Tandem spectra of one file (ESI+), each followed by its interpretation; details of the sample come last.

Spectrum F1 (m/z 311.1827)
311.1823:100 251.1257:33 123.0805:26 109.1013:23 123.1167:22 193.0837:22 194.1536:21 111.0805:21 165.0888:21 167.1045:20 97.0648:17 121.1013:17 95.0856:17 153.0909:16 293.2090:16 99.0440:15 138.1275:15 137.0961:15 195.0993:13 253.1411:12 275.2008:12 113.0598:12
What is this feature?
Small ions: 138.1275 C9H16N+, 123.1167 C9H15+, 121.1013 C9H13+, 109.1013 C8H13+, 95.0856 C7H11+. RT 6.6 min.

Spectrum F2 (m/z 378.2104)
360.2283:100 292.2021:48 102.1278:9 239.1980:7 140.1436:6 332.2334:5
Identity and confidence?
Small ions: 140.1436 C9H18N+, 102.1278 C6H16N+. RT 6.3 min.

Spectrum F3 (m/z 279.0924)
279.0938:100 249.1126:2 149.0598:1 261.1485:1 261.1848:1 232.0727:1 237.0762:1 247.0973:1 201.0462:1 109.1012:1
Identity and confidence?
Likely calcium adduct ion: CaC10H22NO3Cl+. RT 6.6 min.

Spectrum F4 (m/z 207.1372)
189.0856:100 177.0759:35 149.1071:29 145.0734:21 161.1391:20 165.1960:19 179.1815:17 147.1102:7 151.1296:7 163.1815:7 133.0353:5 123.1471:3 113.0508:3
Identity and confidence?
Composition C13H19O2+; not identified further. A better scan would help confirm this. Much of the strong signal is not assigned to this ion. RT 5.7 min.

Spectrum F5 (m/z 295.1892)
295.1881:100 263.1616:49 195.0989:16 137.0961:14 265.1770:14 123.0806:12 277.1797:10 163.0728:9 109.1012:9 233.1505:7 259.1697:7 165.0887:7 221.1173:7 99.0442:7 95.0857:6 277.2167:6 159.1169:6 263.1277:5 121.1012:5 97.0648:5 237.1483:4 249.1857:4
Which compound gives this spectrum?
C17H27O4+; most likely C17H26O4 as [M+H]+. No structure assigned. RT 5.8 min.

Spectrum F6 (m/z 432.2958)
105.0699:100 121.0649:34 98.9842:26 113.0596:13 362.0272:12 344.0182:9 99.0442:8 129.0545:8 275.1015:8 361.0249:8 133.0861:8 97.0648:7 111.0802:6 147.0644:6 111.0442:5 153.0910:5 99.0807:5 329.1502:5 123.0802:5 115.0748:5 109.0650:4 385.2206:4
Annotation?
Small ions: 105.0699 C8H9+. Candidate ion formulas, none certain: C22H42NO7+, score 0.24. RT 6.3 min.

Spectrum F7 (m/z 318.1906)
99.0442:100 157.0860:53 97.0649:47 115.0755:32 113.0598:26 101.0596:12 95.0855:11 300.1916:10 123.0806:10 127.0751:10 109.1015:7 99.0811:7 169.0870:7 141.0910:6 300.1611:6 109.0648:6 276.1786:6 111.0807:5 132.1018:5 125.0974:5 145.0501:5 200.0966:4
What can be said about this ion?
Candidate ion formulas, none certain: C15H28NO6+, score 0.66. Assuming C15H28NO6+: fragment formulas: 169.0870 C9H13O3+, 157.0860 C8H13O3+, 145.0501 C6H9O4+, 141.0910 C8H13O2+, 132.1018 C6H14NO2+, 127.0751 C7H11O2+, 123.0806 C8H11O+, 115.0755 C6H11O2+, 113.0598 C6H9O2+, 111.0807 C7H11O+, 109.1015 C8H13+, 109.0648 C7H9O+, 101.0596 C5H9O2+, 99.0811 C6H11O+, 99.0442 C5H7O2+, 97.0649 C6H9O+, 95.0855 C7H11+. RT 5.8 min.

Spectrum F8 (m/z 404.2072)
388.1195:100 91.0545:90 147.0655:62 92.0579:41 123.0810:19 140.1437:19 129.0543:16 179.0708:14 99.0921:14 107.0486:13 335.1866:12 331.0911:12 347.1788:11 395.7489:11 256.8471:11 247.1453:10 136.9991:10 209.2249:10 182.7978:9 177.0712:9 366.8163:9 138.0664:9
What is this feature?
Composition C22H30NO6+; not identified further. A better scan would help confirm this. RT 6.0 min.
Peak formulas, by exact mass: 335.1866 C19H27O5+ | 179.0708 C10H11O3+ | 147.0655 C6H11O4+ | 129.0543 C6H9O3+ | 123.0810 C8H11O+ | 107.0486 C7H7O+ | 91.0545 C7H7+

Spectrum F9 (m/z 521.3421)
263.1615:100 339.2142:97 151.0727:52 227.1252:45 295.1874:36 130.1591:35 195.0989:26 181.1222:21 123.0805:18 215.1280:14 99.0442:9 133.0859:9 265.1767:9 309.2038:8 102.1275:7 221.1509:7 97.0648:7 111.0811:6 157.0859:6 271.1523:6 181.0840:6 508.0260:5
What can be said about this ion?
Small ions: 130.1591 C8H20N+, 111.0811 C7H11O+, 102.1275 C6H16N+. RT 6.3 min.

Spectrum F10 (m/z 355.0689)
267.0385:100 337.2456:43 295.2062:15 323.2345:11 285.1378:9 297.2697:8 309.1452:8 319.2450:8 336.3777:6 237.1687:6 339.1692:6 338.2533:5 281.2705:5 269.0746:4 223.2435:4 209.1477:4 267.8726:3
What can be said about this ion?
Reads as siloxane background ion. A better scan would help confirm this. RT 5.6 min.

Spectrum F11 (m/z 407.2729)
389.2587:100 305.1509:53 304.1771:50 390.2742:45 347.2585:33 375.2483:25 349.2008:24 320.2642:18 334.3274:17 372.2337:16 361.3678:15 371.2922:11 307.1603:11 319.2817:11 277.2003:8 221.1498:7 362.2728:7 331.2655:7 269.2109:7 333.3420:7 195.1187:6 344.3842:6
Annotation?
Mass differences fit CH4O to 375.2483, H2O + NH3 to 372.2337. RT 5.6 min.

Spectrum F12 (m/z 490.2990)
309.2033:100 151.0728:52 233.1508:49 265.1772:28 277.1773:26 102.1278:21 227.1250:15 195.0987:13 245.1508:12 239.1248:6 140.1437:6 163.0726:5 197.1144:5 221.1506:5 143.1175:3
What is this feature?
Small ions: 140.1437 C9H18N+, 102.1278 C6H16N+. RT 6.5 min.

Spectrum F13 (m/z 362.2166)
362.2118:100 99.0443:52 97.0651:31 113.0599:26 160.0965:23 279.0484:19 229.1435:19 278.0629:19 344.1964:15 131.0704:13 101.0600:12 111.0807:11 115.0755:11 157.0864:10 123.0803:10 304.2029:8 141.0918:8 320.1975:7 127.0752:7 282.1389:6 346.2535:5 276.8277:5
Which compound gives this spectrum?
Tentative composition C17H32NO7+. A better scan would help confirm this. RT 6.3 min.
Peak formulas, by exact mass: 229.1435 C12H21O4+ | 160.0965 C7H14NO3+ | 157.0864 C8H13O3+ | 141.0918 C8H13O2+ | 131.0704 C6H11O3+ | 127.0752 C7H11O2+ | 123.0803 C8H11O+ | 115.0755 C6H11O2+ | 113.0599 C6H9O2+ | 111.0807 C7H11O+ | 101.0600 C5H9O2+ | 99.0443 C5H7O2+ | 97.0651 C6H9O+

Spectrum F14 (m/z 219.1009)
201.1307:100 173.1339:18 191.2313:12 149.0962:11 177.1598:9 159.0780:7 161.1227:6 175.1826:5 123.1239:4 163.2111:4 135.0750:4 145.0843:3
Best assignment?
Composition C13H15O3+; not identified further. A better scan would help confirm this. Much of the strong signal is not assigned to this ion. RT 6.3 min.

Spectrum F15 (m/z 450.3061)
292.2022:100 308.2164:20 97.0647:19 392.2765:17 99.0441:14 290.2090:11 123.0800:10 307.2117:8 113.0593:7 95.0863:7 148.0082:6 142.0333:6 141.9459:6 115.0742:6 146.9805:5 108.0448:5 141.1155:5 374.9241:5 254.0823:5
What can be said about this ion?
Small ions: 108.0448 C6H6NO+, 95.0863 C7H11+. RT 6.0 min.

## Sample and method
Species: Homo sapiens
Mass spectrometer: LTQ Orbitrap Velos
Preparation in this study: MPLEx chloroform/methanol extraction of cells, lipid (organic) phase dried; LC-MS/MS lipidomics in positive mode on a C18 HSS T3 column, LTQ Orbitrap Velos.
Treatment: mock infection (control)
Method: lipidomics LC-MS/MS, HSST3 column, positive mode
Material: primary lung fibroblasts
Time: 12 h
Study: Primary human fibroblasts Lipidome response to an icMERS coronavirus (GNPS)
